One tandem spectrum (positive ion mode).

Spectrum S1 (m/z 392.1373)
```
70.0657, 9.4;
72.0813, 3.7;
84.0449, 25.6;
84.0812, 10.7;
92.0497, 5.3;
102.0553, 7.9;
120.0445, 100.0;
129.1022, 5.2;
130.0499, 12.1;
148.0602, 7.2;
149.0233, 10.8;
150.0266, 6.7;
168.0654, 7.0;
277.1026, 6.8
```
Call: By mass alone: 130.0499 C5H8NO3+, 102.0553 C4H8NO2+, 92.0497 C6H6N+, 84.0812 C5H10N+, 84.0449 C4H6NO+, 70.0657 C4H8N+. RT 118 s.

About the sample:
Sample origin: Golden Syrian hamster
Acquired on: Q Exactive Plus
Preparation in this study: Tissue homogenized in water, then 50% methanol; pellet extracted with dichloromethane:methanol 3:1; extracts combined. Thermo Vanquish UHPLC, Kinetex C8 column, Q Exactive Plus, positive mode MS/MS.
Material: liver
Method: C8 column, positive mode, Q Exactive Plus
Health: infected with Leishmania donovani
Treatment: antibiotics
Dataset: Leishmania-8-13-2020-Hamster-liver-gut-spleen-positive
